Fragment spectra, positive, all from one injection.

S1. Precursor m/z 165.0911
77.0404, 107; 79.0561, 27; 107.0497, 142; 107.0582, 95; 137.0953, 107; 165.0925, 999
Precursor loses CO to 137.0953. Ion C10H13O2+, likely [M+H]+ of C10H12O2; structure open. It comes off at 450 s.

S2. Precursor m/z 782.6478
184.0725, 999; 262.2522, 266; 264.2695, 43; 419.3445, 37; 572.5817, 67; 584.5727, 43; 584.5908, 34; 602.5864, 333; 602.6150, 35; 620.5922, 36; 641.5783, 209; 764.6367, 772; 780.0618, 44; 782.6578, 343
Precursor loses H2O to 764.6367, C6H12O6 to 602.5864. No confident formula. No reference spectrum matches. It comes off at 452 s.

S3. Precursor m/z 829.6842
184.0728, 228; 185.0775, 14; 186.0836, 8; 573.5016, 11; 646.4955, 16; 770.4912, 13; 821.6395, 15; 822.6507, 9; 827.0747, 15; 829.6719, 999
Probably SM 42:2;O3, C47H93N2O7P, as [M+H]+. This scan alone may not settle the call. It comes off at 452 s.

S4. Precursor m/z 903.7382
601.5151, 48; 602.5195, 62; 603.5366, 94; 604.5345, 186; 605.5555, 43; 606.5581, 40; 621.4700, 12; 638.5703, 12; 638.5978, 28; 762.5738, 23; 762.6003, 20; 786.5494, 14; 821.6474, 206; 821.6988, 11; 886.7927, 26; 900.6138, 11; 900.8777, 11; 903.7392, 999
Ion formula probably C57H100NaO6+. This ion alone may not settle the call. It comes off at 452 s.

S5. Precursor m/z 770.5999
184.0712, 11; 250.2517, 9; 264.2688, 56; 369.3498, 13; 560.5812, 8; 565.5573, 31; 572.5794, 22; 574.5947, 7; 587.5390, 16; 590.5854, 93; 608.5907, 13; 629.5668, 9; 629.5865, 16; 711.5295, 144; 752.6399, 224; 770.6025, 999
Precursor loses C3H9N to 711.5295. Ion formula probably C42H86NNaO7P+. Likely class: Glycerophospholipids. This scan alone may not settle the call. It comes off at 456 s.

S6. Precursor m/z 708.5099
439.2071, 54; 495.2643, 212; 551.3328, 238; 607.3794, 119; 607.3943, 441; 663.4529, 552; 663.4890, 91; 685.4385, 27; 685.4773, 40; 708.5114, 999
Precursor loses CH3NO to 663.4890, C2H7N to 663.4529. No confident formula. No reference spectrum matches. It comes off at 459 s.

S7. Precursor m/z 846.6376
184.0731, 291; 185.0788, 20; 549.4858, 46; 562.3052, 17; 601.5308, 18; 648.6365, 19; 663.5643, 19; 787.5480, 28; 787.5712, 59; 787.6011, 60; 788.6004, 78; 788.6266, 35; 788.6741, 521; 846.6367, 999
Ion formula probably C48H90NNaO7P+. This ion alone may not settle the call. It comes off at 460 s.

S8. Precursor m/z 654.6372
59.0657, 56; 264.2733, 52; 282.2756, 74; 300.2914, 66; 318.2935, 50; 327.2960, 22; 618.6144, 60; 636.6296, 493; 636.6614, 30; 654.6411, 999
Precursor loses H2O to 636.6296, 2 H2O to 618.6144. Candidate ion formulas, none certain: C41H84NO4+, score 0.90. If right, neutral C41H83NO4, [M+H]+. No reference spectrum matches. It comes off at 476 s.

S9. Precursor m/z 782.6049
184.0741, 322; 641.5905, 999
Ion formula probably C45H85NO7P+. Likely class: Glycerophospholipids. This scan alone may not settle the call. It comes off at 476 s.

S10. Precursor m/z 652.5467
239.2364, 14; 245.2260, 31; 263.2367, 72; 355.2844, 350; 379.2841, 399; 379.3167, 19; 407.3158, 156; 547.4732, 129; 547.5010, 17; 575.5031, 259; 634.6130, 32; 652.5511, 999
Fragments: 575.5031 C37H67O4+, 547.4732 C35H63O4+, 407.3158 C25H43O4+, 379.2841 C23H39O4+, 355.2844 C21H39O4+, 263.2367 C18H31O+. Ion formula probably C39H74NO6+. It comes off at 483 s.

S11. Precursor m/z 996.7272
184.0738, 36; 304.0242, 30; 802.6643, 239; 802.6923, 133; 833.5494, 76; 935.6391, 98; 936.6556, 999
Probably Hex2Cer 42:1;O2, C54H103NO13, as [M+Na]+. This ion alone may not settle the call. It comes off at 490 s.

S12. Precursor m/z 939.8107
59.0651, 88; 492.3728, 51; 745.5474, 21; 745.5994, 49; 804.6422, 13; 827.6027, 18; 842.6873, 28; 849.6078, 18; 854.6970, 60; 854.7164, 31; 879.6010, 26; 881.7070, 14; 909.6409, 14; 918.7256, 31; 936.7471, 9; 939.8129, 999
Composition C59H107N2O6+; not identified further. This ion alone may not settle the call. It comes off at 502 s.

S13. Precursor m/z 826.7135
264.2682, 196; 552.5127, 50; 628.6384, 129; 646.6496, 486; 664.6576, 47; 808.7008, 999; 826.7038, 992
Precursor loses H2O to 808.7008, C6H12O6 to 646.6496. No confident formula. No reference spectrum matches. It comes off at 512 s.

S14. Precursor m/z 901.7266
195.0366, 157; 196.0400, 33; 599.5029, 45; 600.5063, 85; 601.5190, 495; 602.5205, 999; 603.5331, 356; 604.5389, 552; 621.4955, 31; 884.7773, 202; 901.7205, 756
Composition C57H98NaO6+; not identified further. Likely class: Glycerolipids. This ion alone may not settle the call. It comes off at 522 s.

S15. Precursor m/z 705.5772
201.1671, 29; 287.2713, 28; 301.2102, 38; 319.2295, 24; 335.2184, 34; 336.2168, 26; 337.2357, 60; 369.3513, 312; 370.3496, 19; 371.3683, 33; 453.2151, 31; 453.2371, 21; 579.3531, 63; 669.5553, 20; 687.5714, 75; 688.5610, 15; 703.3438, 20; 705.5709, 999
Candidate ion formulas, none certain: C42H77N2O6+, score 0.10. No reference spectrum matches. It comes off at 526 s.

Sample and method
Study organism: Homo sapiens/Rattus norvegicus
Method: QTOF positive mode
Study: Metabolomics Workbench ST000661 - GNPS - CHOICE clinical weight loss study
